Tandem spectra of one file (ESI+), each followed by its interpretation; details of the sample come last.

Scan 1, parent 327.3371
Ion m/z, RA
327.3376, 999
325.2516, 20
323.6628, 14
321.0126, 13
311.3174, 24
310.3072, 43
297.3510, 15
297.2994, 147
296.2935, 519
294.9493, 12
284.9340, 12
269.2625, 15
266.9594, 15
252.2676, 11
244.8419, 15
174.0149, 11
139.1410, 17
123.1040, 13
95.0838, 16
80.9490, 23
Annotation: Neutral losses: CH5N to 296.2935. Candidate ion formulas, none certain: C20H43N2O+, score 0.86. If right, neutral C20H42N2O, [M+H]+. Assuming C20H43N2O+: fragments: 310.3072 C20H40NO+, 296.2935 C19H38NO+. Retention time: 469 s.

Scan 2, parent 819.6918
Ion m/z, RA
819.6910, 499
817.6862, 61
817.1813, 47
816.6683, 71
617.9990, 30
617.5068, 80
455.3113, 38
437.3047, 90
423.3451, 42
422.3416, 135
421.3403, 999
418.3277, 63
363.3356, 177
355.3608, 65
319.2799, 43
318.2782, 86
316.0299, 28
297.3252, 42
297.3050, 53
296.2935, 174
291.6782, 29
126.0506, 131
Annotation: Tentatively pendecamaine, CCCCCCCCCCCCCCCC(=O)NCCC[N+](C)(C)CC(=O)[O-] or a related isomer (C23H46N2O3, [2M+Na]+). This ion alone may not settle the call. (p = 0.68). Retention time: 495 s.
Annotated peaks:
  296.2935: C19H38NO+
  297.3252: C19H41N2+
  318.2782: C21H36NO+
  363.3356: C23H43N2O+
  617.5068: C37H70NaO5+

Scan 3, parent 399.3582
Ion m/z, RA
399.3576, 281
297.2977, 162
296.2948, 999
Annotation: Tentative composition C23H47N2O3+. This ion alone may not settle the call. Retention time: 497 s.

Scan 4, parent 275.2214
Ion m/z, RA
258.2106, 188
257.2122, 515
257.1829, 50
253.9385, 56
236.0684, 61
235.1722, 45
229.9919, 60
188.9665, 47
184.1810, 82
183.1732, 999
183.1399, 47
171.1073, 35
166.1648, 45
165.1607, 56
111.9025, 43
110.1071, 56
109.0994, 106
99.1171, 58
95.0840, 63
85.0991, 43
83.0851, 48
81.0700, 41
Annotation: Tentative composition C15H31O4+. The call may need more than this one scan. (p = 0.53). Retention time: 475 s.
Annotated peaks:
  81.0700: C6H9+
  83.0851: C6H11+
  95.0840: C7H11+
  99.1171: C7H15+
  109.0994: C8H13+
  183.1732: C12H23O+ (C3H8O3 lost)

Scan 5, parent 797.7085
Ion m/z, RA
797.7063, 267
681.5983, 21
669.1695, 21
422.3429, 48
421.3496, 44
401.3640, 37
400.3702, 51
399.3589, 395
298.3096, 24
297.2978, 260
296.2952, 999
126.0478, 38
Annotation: Composition C46H93N4O6+; not identified further. This scan alone may not settle the call. Retention time: 495 s.

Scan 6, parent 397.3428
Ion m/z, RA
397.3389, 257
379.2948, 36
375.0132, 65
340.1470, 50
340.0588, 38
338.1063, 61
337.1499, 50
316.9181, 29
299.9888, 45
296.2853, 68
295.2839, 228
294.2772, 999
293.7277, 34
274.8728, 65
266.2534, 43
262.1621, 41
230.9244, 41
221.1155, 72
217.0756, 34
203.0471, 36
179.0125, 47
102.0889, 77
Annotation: Candidate ion formulas, none certain: C23H45N2O3+, score 0.13. Retention time: 457 s.

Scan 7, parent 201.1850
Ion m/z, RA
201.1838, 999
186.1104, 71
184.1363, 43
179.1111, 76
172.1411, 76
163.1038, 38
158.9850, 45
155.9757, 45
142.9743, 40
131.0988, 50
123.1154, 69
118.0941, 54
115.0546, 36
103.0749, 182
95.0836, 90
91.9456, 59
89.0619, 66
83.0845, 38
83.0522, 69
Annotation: Unknown. Retention time: 510 s.

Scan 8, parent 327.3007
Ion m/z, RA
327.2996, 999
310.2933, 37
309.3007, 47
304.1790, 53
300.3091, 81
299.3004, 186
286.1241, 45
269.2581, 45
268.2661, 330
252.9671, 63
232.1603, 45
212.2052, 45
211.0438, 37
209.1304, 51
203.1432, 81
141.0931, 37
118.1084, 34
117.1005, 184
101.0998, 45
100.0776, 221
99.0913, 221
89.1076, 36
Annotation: Tentative composition C19H39N2O2+. Retention time: 512 s.

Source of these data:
MS platform: maXis
Run type: standard
Method: maXis
Data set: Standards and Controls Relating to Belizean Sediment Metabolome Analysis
